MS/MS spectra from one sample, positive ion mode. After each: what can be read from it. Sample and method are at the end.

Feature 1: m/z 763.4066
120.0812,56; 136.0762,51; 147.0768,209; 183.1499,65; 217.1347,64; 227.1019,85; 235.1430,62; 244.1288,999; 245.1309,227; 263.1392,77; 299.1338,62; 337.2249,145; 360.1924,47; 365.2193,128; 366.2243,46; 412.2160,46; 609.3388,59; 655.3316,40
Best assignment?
Fragments with one fitting formula: 147.0768 C5H11N2O3+, 120.0812 C8H10N+. No formula scored well. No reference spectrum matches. Eluted at 269 s.

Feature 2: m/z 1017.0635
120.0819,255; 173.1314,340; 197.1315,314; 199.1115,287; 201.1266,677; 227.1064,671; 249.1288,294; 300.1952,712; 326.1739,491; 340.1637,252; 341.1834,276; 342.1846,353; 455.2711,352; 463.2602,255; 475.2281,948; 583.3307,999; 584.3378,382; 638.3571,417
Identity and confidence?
Fragments with one fitting formula: 120.0819 C8H10N+. No formula scored well. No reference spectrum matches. Eluted at 317 s.

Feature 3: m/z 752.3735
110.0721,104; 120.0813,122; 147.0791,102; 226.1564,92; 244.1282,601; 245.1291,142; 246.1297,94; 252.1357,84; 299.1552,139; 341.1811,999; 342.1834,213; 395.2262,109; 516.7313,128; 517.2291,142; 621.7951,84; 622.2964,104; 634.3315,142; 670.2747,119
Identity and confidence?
Fragments with one fitting formula: 120.0813 C8H10N+. No formula scored well. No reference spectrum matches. Eluted at 254 s.

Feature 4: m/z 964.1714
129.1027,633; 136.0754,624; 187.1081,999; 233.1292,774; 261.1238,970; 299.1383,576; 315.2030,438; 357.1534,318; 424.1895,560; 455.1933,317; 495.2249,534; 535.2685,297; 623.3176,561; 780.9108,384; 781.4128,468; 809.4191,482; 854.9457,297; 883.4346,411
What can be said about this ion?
No formula scored well. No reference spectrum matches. Eluted at 263 s.

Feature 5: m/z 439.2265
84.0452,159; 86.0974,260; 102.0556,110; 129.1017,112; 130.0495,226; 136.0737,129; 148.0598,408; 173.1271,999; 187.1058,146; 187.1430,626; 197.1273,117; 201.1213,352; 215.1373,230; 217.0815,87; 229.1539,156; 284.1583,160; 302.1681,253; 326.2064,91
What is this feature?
Fragments with one fitting formula: 102.0556 C4H8NO2+, 86.0974 C5H12N+, 84.0452 C4H6NO+. No formula scored well. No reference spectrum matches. Eluted at 232 s.

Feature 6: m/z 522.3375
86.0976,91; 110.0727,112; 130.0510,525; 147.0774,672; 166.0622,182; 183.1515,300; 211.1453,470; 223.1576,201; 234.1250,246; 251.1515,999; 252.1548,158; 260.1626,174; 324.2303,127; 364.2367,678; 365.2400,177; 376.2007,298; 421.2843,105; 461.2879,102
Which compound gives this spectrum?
Fragments with one fitting formula: 130.0510 C5H8NO3+, 86.0976 C5H12N+. No formula scored well. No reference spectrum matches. Eluted at 283 s.

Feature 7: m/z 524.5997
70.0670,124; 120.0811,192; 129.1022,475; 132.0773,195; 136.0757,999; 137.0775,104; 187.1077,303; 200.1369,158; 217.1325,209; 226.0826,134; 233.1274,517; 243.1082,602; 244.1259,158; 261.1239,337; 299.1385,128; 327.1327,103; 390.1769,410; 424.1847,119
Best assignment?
Fragments with one fitting formula: 120.0811 C8H10N+. No formula scored well. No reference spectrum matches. Eluted at 247 s.

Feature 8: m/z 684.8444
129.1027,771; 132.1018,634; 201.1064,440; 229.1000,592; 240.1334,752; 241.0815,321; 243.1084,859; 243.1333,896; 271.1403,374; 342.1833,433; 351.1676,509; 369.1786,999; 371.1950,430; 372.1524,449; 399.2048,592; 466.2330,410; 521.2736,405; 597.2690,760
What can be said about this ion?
No formula scored well. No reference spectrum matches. Eluted at 242 s.

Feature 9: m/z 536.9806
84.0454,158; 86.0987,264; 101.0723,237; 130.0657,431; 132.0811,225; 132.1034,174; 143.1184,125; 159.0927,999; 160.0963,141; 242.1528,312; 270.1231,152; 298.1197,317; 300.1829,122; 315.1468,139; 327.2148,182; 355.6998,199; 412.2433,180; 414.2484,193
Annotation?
Fragments with one fitting formula: 159.0927 C10H11N2+, 132.1034 C6H14NO2+, 132.0811 C9H10N+, 130.0657 C9H8N+, 101.0723 C4H9N2O+, 84.0454 C4H6NO+. No formula scored well. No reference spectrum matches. Eluted at 278 s.

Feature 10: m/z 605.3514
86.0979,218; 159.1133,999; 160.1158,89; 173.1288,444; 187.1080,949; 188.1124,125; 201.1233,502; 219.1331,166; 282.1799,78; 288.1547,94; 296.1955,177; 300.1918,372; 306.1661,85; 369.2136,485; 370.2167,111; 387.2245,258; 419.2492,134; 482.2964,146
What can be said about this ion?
[M+H]+ of C26H48N6O10; a weak lead is CC(C)CC(NC(=O)C(CO)NC(=O)C(CC(C)C)NC(=O)C(NC(=O)C(N)CO)C(C)C)C(=O)NC(CO)C(=O)O or something close to it. Eluted at 226 s.
Candidates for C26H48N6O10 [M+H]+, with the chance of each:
  CC(C)CC(NC(=O)C(CO)NC(=O)C(CC(C)C)NC(=O)C(NC(=O)C(N)CO)C(C)C)C(=O)NC(CO)C(=O)O, p=18%
  none of these, p=82%
Assigned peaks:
  159.1133 C7H15N2O2+
  173.1288 C8H17N2O2+
  187.1080 C8H15N2O3+
  419.2492 C13H35N6O9+
  482.2964 C22H44NO10+

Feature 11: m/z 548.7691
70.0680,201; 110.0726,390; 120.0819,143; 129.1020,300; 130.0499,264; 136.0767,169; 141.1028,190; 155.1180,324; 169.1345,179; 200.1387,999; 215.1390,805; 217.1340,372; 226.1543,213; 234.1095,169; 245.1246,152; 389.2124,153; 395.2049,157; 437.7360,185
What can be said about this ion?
Fragments with one fitting formula: 136.0767 C8H10NO+, 130.0499 C5H8NO3+, 120.0819 C8H10N+. No formula scored well. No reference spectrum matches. Eluted at 239 s.

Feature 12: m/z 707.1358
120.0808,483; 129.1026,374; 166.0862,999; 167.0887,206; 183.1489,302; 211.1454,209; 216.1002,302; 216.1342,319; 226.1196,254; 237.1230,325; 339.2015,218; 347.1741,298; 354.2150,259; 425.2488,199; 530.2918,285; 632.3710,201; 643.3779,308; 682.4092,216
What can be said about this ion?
Fragments with one fitting formula: 120.0808 C8H10N+. No formula scored well. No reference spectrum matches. Eluted at 244 s.

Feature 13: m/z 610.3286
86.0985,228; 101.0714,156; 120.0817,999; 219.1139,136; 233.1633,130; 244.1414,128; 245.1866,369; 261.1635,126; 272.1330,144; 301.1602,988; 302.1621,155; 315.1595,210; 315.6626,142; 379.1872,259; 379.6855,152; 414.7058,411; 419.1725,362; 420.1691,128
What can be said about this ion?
Fragments with one fitting formula: 120.0817 C8H10N+, 101.0714 C4H9N2O+. No formula scored well. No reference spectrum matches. Eluted at 268 s.

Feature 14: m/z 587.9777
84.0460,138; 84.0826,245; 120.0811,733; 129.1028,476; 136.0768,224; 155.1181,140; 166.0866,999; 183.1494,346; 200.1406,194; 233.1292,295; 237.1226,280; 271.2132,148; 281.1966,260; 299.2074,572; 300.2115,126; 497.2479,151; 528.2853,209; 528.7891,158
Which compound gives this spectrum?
Fragments with one fitting formula: 136.0768 C8H10NO+, 120.0811 C8H10N+. No formula scored well. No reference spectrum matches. Eluted at 236 s.

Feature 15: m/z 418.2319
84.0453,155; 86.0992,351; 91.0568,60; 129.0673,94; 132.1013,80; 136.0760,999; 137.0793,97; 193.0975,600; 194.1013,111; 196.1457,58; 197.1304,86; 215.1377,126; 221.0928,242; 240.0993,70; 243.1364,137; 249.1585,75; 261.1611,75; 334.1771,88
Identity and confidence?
Fragments with one fitting formula: 84.0453 C4H6NO+. No formula scored well. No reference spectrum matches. Eluted at 268 s.

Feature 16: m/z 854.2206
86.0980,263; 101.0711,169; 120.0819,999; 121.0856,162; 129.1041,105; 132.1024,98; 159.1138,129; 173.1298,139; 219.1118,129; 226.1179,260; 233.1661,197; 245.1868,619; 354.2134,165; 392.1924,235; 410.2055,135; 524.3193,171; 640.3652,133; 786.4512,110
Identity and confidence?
Fragments with one fitting formula: 120.0819 C8H10N+, 101.0711 C4H9N2O+. No formula scored well. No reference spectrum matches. Eluted at 273 s.

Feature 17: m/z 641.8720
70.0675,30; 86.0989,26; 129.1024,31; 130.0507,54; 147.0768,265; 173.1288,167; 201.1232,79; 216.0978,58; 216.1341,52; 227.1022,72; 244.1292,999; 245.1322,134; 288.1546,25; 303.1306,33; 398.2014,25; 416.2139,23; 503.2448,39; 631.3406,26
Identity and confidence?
Fragments with one fitting formula: 147.0768 C5H11N2O3+, 130.0507 C5H8NO3+. No formula scored well. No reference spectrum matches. Eluted at 222 s.

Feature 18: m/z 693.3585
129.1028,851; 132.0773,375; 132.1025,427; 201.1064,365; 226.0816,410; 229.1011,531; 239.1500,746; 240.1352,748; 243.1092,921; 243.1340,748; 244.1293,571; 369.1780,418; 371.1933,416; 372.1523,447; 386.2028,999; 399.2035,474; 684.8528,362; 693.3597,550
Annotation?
No formula scored well. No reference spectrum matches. Eluted at 227 s.

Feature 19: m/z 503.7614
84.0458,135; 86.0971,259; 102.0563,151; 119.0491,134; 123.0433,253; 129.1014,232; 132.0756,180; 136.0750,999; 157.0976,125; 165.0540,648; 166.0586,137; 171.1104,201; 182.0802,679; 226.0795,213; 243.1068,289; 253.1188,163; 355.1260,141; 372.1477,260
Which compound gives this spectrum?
Fragments with one fitting formula: 102.0563 C4H8NO2+, 86.0971 C5H12N+. No formula scored well. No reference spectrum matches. Eluted at 230 s.

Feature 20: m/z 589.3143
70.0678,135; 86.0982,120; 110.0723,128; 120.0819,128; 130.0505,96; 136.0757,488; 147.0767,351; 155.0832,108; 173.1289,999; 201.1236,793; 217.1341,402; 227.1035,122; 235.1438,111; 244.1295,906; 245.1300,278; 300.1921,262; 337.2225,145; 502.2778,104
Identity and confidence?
Fragments with one fitting formula: 147.0767 C5H11N2O3+, 130.0505 C5H8NO3+, 120.0819 C8H10N+. No formula scored well. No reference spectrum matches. Eluted at 262 s.

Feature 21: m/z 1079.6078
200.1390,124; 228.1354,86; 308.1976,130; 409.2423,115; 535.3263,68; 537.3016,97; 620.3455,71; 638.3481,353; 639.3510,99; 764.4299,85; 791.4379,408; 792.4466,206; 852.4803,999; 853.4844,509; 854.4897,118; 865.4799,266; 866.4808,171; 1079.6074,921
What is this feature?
[M+H]+ of C49H82N12O15; a weak lead is CCC(C)C(NC(=O)C(N)CC(N)=O)C(=O)N1CCCC1C(=O)N1CCCC1C(=O)NC(CC(C)C)C(=O)NC(C(=O)NC(CCC(N)=O)C(=O)NC(C(=O)N1CCCC1C(=O)NC(C(=O)O)C(C)C)C(C)O)C(C)O or something close to it. Likely class: Polypeptides. Eluted at 241 s.
Candidates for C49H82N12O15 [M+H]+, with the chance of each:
  CCC(C)C(NC(=O)C(N)CC(N)=O)C(=O)N1CCCC1C(=O)N1CCCC1C(=O)NC(CC(C)C)C(=O)NC(C(=O)NC(CCC(N)=O)C(=O)NC(C(=O)N1CCCC1C(=O)NC(C(=O)O)C(C)C)C(C)O)C(C)O, p=34%
  CC(C)CC(NC(=O)C1CCCN1C(=O)C1CCCN1C(=O)C(CC(C)C)NC(=O)C(N)CC(N)=O)C(=O)NC(C(=O)NC(CCC(N)=O)C(=O)NC(C(=O)N1CCCC1C(=O)NC(C(=O)O)C(C)C)C(C)O)C(C)O (in silico), p=3%
  none of these, p=63%
Assigned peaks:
  228.1354 C10H18N3O3+
  308.1976 C16H26N3O3+
  1079.6074 C49H83N12O15+ (precursor)

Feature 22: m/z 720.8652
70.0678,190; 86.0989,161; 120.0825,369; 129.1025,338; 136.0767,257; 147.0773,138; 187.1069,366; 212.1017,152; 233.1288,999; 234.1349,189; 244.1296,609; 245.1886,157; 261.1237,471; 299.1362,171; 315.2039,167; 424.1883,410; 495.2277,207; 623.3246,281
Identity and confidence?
Fragments with one fitting formula: 147.0773 C5H11N2O3+, 136.0767 C8H10NO+. No formula scored well. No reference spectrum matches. Eluted at 275 s.

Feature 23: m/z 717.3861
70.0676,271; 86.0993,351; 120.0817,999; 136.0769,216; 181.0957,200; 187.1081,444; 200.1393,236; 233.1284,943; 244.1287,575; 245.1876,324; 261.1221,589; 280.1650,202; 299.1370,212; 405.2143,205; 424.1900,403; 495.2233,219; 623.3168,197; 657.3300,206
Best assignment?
Fragments with one fitting formula: 136.0769 C8H10NO+, 120.0817 C8H10N+. No formula scored well. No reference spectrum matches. Eluted at 275 s.

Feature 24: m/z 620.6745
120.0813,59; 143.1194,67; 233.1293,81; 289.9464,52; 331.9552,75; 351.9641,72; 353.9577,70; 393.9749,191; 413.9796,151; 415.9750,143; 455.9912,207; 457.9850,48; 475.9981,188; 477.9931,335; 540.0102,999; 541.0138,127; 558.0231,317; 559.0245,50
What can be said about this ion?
Reads as inorganic or metal-containing ion. A better scan would help confirm this. Eluted at 290 s.

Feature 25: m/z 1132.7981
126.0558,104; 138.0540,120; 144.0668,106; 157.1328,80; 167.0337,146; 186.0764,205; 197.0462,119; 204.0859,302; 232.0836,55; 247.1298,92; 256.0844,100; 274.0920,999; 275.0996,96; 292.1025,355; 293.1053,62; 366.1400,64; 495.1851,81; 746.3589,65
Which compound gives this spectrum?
Fragments with one fitting formula: 144.0668 C6H10NO3+, 126.0558 C6H8NO2+. No formula scored well. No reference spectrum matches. Eluted at 229 s.

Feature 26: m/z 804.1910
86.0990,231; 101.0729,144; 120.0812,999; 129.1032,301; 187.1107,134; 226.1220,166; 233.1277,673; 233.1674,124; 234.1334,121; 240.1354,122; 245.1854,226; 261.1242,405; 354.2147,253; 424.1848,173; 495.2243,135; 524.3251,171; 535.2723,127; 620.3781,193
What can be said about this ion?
Fragments with one fitting formula: 129.1032 C6H13N2O+, 120.0812 C8H10N+. No formula scored well. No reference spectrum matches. Eluted at 272 s.

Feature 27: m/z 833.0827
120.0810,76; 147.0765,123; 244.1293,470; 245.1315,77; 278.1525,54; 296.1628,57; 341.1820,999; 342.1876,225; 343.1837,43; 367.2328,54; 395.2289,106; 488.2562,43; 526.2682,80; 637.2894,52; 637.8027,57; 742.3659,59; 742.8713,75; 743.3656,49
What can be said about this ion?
Fragments with one fitting formula: 147.0765 C5H11N2O3+, 120.0810 C8H10N+. No formula scored well. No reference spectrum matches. Eluted at 254 s.

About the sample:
Source given for the study: food metagenome
Mass spectrometer: maXis
Extract: ethanol
Material: food and beverage
Method: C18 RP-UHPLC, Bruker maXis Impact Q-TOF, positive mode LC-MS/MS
Title: Global Foodomics dataset 3500
